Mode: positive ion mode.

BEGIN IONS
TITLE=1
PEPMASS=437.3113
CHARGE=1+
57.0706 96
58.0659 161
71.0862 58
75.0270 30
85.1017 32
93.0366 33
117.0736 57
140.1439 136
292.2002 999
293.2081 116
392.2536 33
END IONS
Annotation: By mass alone: 140.1439 C9H18N+, 71.0862 C5H11+. Eluted at 727 s. CE 30.

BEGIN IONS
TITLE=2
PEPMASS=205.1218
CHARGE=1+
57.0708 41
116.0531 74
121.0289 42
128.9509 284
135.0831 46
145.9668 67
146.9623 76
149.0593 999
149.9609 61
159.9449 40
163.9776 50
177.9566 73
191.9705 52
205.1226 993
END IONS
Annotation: Tentative composition C13H17O2+. (p = 0.88). Eluted at 746 s. CE 30.
Fragment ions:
- 57.0708 C4H9+
- 121.0289 C7H5O2+ loss of C6H12
- 149.0593 C9H9O2+ loss of C4H8
- 205.1226 precursor
Structure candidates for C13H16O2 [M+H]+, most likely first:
- 1-[4-hydroxy-3-(3-methylbut-2-enyl)phenyl]ethanone, CC(=O)c1ccc(O)c(CC=C(C)C)c1, p=0.19
- not listed, p=0.81

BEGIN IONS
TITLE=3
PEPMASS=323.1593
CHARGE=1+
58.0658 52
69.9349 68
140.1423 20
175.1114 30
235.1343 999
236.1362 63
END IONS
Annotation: Formula candidates: C16H23N2O5+, score 0.71. If right, neutral C16H22N2O5, [M+H]+. Under C16H23N2O5+: assigned ions: 235.1343 C14H19O3+, 58.0658 C3H8N+. Eluted at 757 s. CE 30.

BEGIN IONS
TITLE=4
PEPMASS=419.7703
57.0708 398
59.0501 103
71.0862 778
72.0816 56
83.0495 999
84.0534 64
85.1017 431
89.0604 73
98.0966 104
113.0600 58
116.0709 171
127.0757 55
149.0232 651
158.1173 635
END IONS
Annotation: By mass alone: 127.0757 C7H11O2+, 116.0709 C5H10NO2+, 113.0600 C6H9O2+, 98.0966 C6H12N+, 89.0604 C4H9O2+, 85.1017 C6H13+, 83.0495 C5H7O+, 71.0862 C5H11+. The spectrum may be mixed. Eluted at 763 s. CE 30.

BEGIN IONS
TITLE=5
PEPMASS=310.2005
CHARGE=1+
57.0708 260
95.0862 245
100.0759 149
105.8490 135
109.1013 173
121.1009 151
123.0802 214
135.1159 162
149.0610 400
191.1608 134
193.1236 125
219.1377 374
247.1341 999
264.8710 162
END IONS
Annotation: Ion C17H28NO4+, likely [M+NH4]+ of C17H24O4; structure open. (p = 0.78). Eluted at 786 s. CE 30.
Fragment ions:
- 57.0708 C4H9+
- 95.0862 C7H11+
- 109.1013 C8H13+
- 121.1009 C9H13+
- 123.0802 C8H11O+
- 149.0610 C9H9O2+
- 193.1236 C12H17O2+
- 219.1377 C14H19O2+ loss of C3H9NO2
- 247.1341 C15H19O3+ loss of C2H9NO

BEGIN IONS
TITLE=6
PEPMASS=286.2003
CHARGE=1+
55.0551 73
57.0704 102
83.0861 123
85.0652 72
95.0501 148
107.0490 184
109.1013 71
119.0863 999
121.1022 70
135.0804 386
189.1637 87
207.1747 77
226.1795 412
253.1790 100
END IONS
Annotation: Tentative composition C15H28NO4+. (p = 0.79). Eluted at 788 s. CE 30.
Fragment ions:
- 55.0551 C4H7+
- 57.0704 C4H9+
- 83.0861 C6H11+
- 85.0652 C5H9O+
- 95.0501 C6H7O+
- 107.0490 C7H7O+
- 109.1013 C8H13+
- 119.0863 C9H11+
- 121.1022 C9H13+
- 135.0804 C9H11O+
- 189.1637 C14H21+ loss of CH7NO4
- 207.1747 C14H23O+ loss of CH5NO3

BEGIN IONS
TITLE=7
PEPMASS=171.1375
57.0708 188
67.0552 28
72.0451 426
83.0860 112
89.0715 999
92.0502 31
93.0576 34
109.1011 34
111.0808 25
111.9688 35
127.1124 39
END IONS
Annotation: Ion C10H19O2+, likely [M+H]+ of C10H18O2; structure open. Eluted at 841 s. CE 30.

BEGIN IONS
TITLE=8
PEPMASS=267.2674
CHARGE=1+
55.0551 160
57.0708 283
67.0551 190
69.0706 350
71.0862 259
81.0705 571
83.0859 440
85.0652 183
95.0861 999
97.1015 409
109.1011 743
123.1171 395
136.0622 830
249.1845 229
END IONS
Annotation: Ion C18H35O+, likely [M+H]+ of C18H34O; structure open. (p = 0.70). Eluted at 897 s. CE 30.
Fragment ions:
- 55.0551 C4H7+
- 57.0708 C4H9+
- 67.0551 C5H7+
- 69.0706 C5H9+
- 71.0862 C5H11+
- 81.0705 C6H9+
- 83.0859 C6H11+
- 85.0652 C5H9O+
- 95.0861 C7H11+
- 97.1015 C7H13+
- 109.1011 C8H13+
- 123.1171 C9H15+

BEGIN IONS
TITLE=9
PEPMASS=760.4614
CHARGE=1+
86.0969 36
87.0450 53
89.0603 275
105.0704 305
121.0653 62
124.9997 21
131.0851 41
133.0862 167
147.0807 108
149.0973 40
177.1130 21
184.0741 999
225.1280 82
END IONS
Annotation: By mass alone: 133.0862 C6H13O3+, 121.0653 C8H9O+, 105.0704 C8H9+, 89.0603 C4H9O2+. Possible markers: 133.0862 (polyethylene glycol unit), 89.0603 (polyethylene glycol unit). Eluted at 1010 s. CE 30.

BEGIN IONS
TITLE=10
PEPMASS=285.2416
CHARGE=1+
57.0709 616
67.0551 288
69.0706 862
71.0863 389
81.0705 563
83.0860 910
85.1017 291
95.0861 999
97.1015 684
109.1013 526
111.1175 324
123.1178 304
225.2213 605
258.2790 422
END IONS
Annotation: Composition C17H33O3+; not identified further. (p = 1.00). Eluted at 1048 s. CE 30.
Fragment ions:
- 57.0709 C4H9+
- 67.0551 C5H7+
- 69.0706 C5H9+
- 71.0863 C5H11+
- 81.0705 C6H9+
- 83.0860 C6H11+
- 85.1017 C6H13+
- 95.0861 C7H11+
- 97.1015 C7H13+
- 109.1013 C8H13+
- 111.1175 C8H15+
- 123.1178 C9H15+
- 225.2213 C15H29O+ loss of C2H4O2

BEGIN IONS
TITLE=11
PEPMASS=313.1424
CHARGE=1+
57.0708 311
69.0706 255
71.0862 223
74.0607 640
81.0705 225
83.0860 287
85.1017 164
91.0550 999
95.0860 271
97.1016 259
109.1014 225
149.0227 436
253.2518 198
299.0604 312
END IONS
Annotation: Tentative composition C19H21O4+. (p = 0.86). Eluted at 1067 s. CE 30.
Fragment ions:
- 57.0708 C4H9+
- 69.0706 C5H9+
- 71.0862 C5H11+
- 81.0705 C6H9+
- 83.0860 C6H11+
- 85.1017 C6H13+
- 91.0550 C7H7+
- 95.0860 C7H11+
- 97.1016 C7H13+
- 109.1014 C8H13+
Structure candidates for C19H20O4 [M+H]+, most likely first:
- Benzyl butyl phthalate, CCCCOC(=O)c1ccccc1C(=O)OCc1ccccc1, p=0.17
- not listed, p=0.83

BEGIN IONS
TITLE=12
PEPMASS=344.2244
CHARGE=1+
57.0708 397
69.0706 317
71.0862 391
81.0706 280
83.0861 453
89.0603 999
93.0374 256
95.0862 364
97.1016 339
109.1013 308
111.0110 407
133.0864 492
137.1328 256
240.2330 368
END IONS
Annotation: Tentative composition C18H34NO3S+. (p = 0.82). Eluted at 1090 s. CE 30.
Fragment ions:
- 57.0708 C4H9+
- 69.0706 C5H9+
- 71.0862 C5H11+
- 81.0706 C6H9+
- 83.0861 C6H11+
- 93.0374 C3H9OS+
- 95.0862 C7H11+
- 97.1016 C7H13+
- 109.1013 C8H13+
- 111.0110 C2H7O3S+
- 137.1328 C10H17+
- 240.2330 C15H30NO+

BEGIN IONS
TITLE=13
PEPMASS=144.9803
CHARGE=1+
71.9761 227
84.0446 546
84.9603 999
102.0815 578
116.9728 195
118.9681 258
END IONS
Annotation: Reads as inorganic or metal-containing ion. (p = 0.80). Eluted at 1128 s. CE 30.

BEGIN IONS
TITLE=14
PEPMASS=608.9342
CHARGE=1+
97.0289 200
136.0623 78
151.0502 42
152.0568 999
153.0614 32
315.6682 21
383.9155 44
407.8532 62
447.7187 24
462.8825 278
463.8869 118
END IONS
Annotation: By mass alone: 136.0623 C5H6N5+, 97.0289 C5H5O2+. Eluted at 1153 s. CE 30.

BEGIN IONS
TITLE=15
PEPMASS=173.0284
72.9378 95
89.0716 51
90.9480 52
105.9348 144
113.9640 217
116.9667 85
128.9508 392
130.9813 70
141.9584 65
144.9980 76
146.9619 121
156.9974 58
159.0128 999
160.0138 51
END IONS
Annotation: Reads as inorganic or metal-containing ion. (p = 0.80). Eluted at 1260 s. CE 30.

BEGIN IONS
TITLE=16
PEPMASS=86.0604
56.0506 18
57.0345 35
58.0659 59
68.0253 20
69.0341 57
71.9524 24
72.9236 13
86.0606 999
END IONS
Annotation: Ion C4H8NO+, likely [M+H]+ of C4H7NO; structure open. (p = 0.77). Eluted at 1309 s. CE 30.
Fragment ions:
- 56.0506 C3H6N+ loss of CH2O
- 57.0345 C3H5O+ loss of CH3N
- 58.0659 C3H8N+ loss of CO
- 69.0341 C4H5O+ loss of NH3
- 86.0606 precursor
Structure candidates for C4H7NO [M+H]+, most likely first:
- Methacrylamide, C=C(C)C(N)=O, p=0.14
- 2-methylazetidin-3-one, CC1NCC1=O, p=0.04
- crotonoamide, CC=CC(N)=O, p=0.04
- 2-(aminomethyl)prop-2-enal, C=C(C=O)CN, p=0.04
- 2-aminocyclopropane-1-carbaldehyde, NC1CC1C=O, p=0.04
- not listed, p=0.70

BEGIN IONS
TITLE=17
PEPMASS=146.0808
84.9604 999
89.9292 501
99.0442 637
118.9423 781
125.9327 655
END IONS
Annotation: Tentative composition C6H12NO3+. Much of the strong signal is not assigned to this ion. Eluted at 1400 s. CE 30.

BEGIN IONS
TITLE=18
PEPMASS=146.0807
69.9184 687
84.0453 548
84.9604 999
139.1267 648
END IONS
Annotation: Ion C6H12NO3+, likely [M+H]+ of C6H11NO3; structure open. Much of the strong signal is not assigned to this ion. Eluted at 1456 s. CE 30.

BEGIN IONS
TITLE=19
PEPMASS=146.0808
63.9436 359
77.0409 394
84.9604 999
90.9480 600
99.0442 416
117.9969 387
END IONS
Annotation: Tentative composition C6H12NO3+. Much of the strong signal is not assigned to this ion. Eluted at 1493 s. CE 30.

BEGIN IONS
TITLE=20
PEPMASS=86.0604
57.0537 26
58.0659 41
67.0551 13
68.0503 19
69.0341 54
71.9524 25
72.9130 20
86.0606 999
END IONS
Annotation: Neutral losses: NH3 to 69.0341, H2O to 68.0503, CO to 58.0659. By mass alone: 69.0341 C4H5O+. Eluted at 1549 s. CE 30.

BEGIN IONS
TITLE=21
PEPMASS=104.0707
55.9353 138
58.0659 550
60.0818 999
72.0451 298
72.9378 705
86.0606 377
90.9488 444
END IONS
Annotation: Ion C4H10NO2+, likely [M+H]+ of C4H9NO2; structure open. (p = 0.75). Eluted at 1560 s. CE 30.
Fragment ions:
- 58.0659 C3H8N+ loss of CH2O2
- 60.0818 C3H10N+ loss of CO2
- 72.0451 C3H6NO+ loss of CH4O
- 86.0606 C4H8NO+ loss of H2O

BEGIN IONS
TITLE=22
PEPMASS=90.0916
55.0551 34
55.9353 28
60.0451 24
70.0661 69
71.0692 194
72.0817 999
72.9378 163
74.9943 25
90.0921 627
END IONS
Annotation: Ion C4H12NO+, likely [M+H]+ of C4H11NO; structure open. (p = 0.79). Eluted at 1720 s. CE 30.
Fragment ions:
- 72.0817 C4H10N+ loss of H2O
- 90.0921 precursor
Structure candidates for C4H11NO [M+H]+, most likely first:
- Dimethylethanolamine, CN(C)CCO, p=0.29
- 2-(ethylamino)ethanol, CCNCCO, p=0.04
- not listed, p=0.67

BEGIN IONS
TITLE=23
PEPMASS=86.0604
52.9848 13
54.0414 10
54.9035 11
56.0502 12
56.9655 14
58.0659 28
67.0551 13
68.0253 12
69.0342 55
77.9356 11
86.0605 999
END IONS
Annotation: Neutral losses: NH3 to 69.0342, CO to 58.0659, CH2O to 56.0502. By mass alone: 69.0342 C4H5O+, 56.0502 C3H6N+. Eluted at 1736 s. CE 30.

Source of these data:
Sample origin: Homo sapiens
Instrument: Agilent 6545 QTOF
Material: breast cancer cells
Genotype: KDM2B knockdown (shKDM2B)
Strain: MDA-MB-231
Extract: 80% methanol
This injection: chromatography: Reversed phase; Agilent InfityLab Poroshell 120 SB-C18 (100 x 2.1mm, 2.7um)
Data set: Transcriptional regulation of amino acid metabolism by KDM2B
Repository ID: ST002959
